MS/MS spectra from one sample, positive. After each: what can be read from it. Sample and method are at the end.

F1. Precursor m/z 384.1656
x 140.1439, int 45
x 271.0981, int 34, id C16H15O4+
x 289.1089, int 38, id C16H17O5+ (C2H9NO3 lost)
x 303.1241, int 50, id C17H19O5+ (CH7NO3 lost)
x 306.1019, int 39
x 306.1353, int 40, id C16H20NO5+ (C2H6O3 lost)
x 321.1349, int 67, id C17H21O6+ (CH5NO2 lost)
x 334.1315, int 53
x 349.1305, int 100, id C18H21O7+ (H2O + NH3 lost)
x 352.0989, int 47
x 352.1420, int 59
x 366.1586, int 54
x 367.1379, int 94
x 384.1671, int 99, id C18H26NO8+ precursor
Call: Tentative composition C18H26NO8+. Confidence 0.88. RT 4.8 min.

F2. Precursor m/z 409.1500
x 201.0912, int 16, id C13H13O2+
x 215.1069, int 17, id C14H15O2+
x 243.1013, int 15
x 257.1165, int 15
x 285.1123, int 23, id C17H17O4+
x 303.1237, int 14, id C17H19O5+
x 313.1072, int 18, id C18H17O5+ (C2H8O4 lost)
x 331.1213, int 21
x 345.1333, int 17
x 349.1324, int 16
x 363.1455, int 17, id C19H23O7+ (CH2O2 lost)
x 377.1316, int 26
x 391.1456, int 25
x 409.1498, int 100, id C20H25O9+ precursor
Call: C20H25O9+; most likely C20H24O9 as [M+H]+. No structure assigned. Confidence 0.89. RT 4.8 min.

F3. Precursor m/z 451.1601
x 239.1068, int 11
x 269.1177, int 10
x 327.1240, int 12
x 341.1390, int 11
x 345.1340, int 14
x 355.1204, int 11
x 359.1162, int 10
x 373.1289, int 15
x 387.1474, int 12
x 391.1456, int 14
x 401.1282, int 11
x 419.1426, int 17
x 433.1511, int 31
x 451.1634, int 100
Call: Precursor loses H2O to 433.1511. RT 4.9 min.

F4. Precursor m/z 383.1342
x 173.0963, int 56, id C12H13O+
x 189.0918, int 63, id C12H13O2+
x 203.1067, int 63, id C13H15O2+
x 217.0851, int 63
x 231.1010, int 77
x 245.0795, int 57
x 259.0966, int 90, id C15H15O4+
x 287.0926, int 64, id C16H15O5+ (C2H8O4 lost)
x 291.1253, int 57
x 305.1037, int 100, id C16H17O6+ (C2H6O3 lost)
x 319.1189, int 71, id C17H19O6+ (CH2O2 + H2O lost)
x 337.1302, int 59, id C17H21O7+ (CH2O2 lost)
x 351.1082, int 70, id C17H19O8+ (CH4O lost)
x 365.1189, int 96
Call: C18H23O9+; most likely C18H22O9 as [M+H]+. No structure assigned. Confidence 0.85. RT 4.9 min.

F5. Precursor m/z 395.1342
x 215.1064, int 14
x 243.1013, int 17
x 271.0967, int 15, id C16H15O4+
x 285.1126, int 14, id C17H17O4+
x 289.1086, int 15, id C16H17O5+
x 317.1022, int 21, id C17H17O6+ (C2H6O3 lost)
x 331.1191, int 16, id C18H19O6+ (CH2O2 + H2O lost)
x 335.1163, int 14
x 349.1292, int 19, id C18H21O7+ (CH2O2 lost)
x 363.1113, int 16
x 363.1559, int 14
x 377.1183, int 20
x 377.1692, int 21
x 395.1328, int 100, id C19H23O9+ precursor
Call: C19H23O9+; most likely C19H22O9 as [M+H]+. No structure assigned. Confidence 0.81. RT 4.9 min.

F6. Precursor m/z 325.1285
x 159.0807, int 25, id C11H11O+
x 173.0962, int 27, id C12H13O+
x 177.0909, int 27, id C11H13O2+
x 191.1068, int 29, id C12H15O2+
x 201.0909, int 32, id C13H13O2+
x 205.0859, int 27, id C12H13O3+
x 219.1007, int 42
x 233.1150, int 29
x 247.0955, int 41
x 261.1105, int 29
x 265.1093, int 31
x 279.1208, int 33
x 307.1186, int 28, id C16H19O6+ (H2O lost)
x 325.1290, int 100, id C16H21O7+ precursor
Call: C16H21O7+; most likely C16H20O7 as [M+H]+. No structure assigned. Confidence 0.84. RT 4.8 min.

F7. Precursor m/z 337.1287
x 173.0962, int 22, id C12H13O+
x 189.0912, int 19, id C12H13O2+
x 203.1065, int 21, id C13H15O2+
x 213.0911, int 18, id C14H13O2+
x 217.0854, int 21
x 231.1006, int 30
x 259.0954, int 27
x 273.1125, int 26, id C16H17O4+ (CH2O2 + H2O lost)
x 277.1100, int 26
x 291.1237, int 29, id C16H19O5+ (CH2O2 lost)
x 305.1087, int 22
x 319.1208, int 35
x 319.1577, int 18
x 337.1292, int 100, id C17H21O7+ precursor
Call: The ion is C17H21O7+. Confidence 0.99. RT 4.9 min.

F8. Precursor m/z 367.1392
x 201.0907, int 20
x 215.1067, int 22, id C14H15O2+
x 229.0855, int 17
x 233.1164, int 16
x 243.1019, int 26, id C15H15O3+
x 261.1116, int 20
x 289.1082, int 28, id C16H17O5+ (C2H6O3 lost)
x 303.1233, int 28, id C17H19O5+ (CH2O2 + H2O lost)
x 307.1240, int 19
x 317.1029, int 17, id C17H17O6+ (CH6O2 lost)
x 321.1366, int 22
x 335.1201, int 29
x 349.1305, int 32, id C18H21O7+ (H2O lost)
x 367.1390, int 100, id C18H23O8+ precursor
Call: C18H23O8+; most likely C18H22O8 as [M+H]+. No structure assigned. A better scan would help confirm this. Confidence 0.89. RT 4.9 min.

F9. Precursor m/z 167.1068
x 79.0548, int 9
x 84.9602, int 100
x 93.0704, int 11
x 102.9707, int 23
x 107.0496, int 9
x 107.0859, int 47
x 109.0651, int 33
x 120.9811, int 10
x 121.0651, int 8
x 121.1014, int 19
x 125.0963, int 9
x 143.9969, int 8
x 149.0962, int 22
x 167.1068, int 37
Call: The ion is C10H15O2+. Possibly formed in the source. RT 4.8 min.

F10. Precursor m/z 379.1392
x 227.1061, int 12
x 241.1219, int 11
x 245.1169, int 12
x 255.1005, int 13
x 273.1129, int 15, id C16H17O4+
x 287.1295, int 11, id C17H19O4+ (C2H4O4 lost)
x 301.1082, int 18, id C17H17O5+ (C2H6O3 lost)
x 315.1240, int 17, id C18H19O5+ (CH2O2 + H2O lost)
x 319.1207, int 14
x 333.1365, int 14
x 343.1183, int 12, id C19H19O6+ (2 H2O lost)
x 347.1198, int 14
x 361.1292, int 23, id C19H21O7+ (H2O lost)
x 379.1398, int 100, id C19H23O8+ precursor
Call: C19H23O8+; most likely C19H22O8 as [M+H]+. No structure assigned. A better scan would help confirm this. Confidence 0.88. RT 4.8 min.

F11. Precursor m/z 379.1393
x 213.0917, int 14, id C14H13O2+
x 227.1059, int 13
x 231.0764, int 21
x 255.1016, int 17, id C16H15O3+
x 273.1133, int 17, id C16H17O4+
x 301.1083, int 19, id C17H17O5+ (C2H6O3 lost)
x 315.1239, int 21, id C18H19O5+ (CH2O2 + H2O lost)
x 319.1202, int 17
x 333.1339, int 22, id C18H21O6+ (CH2O2 lost)
x 347.1194, int 14
x 347.1593, int 24
x 361.1300, int 29, id C19H21O7+ (H2O lost)
x 361.1707, int 18
x 379.1388, int 100, id C19H23O8+ precursor
Call: C19H23O8+; most likely C19H22O8 as [M+H]+. No structure assigned. Confidence 0.83. RT 4.9 min.

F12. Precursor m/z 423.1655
x 227.1077, int 17, id C15H15O2+
x 239.1072, int 16, id C16H15O2+
x 271.0946, int 16
x 285.1128, int 16, id C17H17O4+
x 299.0967, int 16
x 327.1234, int 22, id C19H19O5+ (C2H8O4 lost)
x 345.1346, int 19, id C19H21O6+ (C2H6O3 lost)
x 359.1532, int 19
x 377.1653, int 17
x 387.1474, int 20
x 391.0995, int 17
x 391.1493, int 28
x 405.1606, int 36
x 423.1689, int 100, id C21H27O9+ precursor
Call: C21H27O9+; most likely C21H26O9 as [M+H]+. No structure assigned. Confidence 0.79. RT 4.9 min.

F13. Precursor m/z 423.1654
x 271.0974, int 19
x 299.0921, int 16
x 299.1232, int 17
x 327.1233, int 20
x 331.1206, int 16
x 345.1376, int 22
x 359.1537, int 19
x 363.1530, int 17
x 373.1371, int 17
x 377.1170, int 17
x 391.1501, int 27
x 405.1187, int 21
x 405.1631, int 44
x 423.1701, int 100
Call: Unknown. RT 4.8 min.

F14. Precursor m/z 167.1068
x 79.0548, int 17, id C6H7+ (C4H8O2 lost)
x 84.9603, int 88
x 93.0704, int 20, id C7H9+ (C3H6O2 lost)
x 102.9707, int 12
x 107.0496, int 12, id C7H7O+ (C3H8O lost)
x 107.0859, int 85, id C8H11+ (C2H4O2 lost)
x 109.0652, int 65, id C7H9O+ (C3H6O lost)
x 111.0808, int 11, id C7H11O+ (C3H4O lost)
x 121.1015, int 31, id C9H13+ (CH2O2 lost)
x 125.0964, int 12, id C8H13O+ (C2H2O lost)
x 131.0858, int 29, id C10H11+ (2 H2O lost)
x 139.0755, int 18, id C8H11O2+ (C2H4 lost)
x 149.0963, int 64, id C10H13O+ (H2O lost)
x 167.1068, int 100, id C10H15O2+ precursor
Call: The ion is C10H15O2+. Confidence 1.00. RT 4.7 min.

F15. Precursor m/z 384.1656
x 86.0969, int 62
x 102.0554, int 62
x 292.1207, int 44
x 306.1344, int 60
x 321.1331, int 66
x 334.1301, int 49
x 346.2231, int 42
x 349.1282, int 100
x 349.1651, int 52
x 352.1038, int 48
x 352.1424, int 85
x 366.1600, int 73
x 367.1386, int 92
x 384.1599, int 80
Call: The ion is C18H26NO8+. RT 4.9 min.

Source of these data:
Source given for the study: environmental samples
Study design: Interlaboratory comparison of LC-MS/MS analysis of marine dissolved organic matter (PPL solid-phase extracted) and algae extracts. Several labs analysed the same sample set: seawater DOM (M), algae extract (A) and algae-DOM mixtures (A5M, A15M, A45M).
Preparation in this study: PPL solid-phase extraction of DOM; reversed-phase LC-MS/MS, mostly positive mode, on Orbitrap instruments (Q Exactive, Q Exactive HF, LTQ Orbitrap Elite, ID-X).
Sample metadata: material: marine dissolved organic matter, PPL extract; method: laboratory 7; extract: PPL solid-phase extraction
Data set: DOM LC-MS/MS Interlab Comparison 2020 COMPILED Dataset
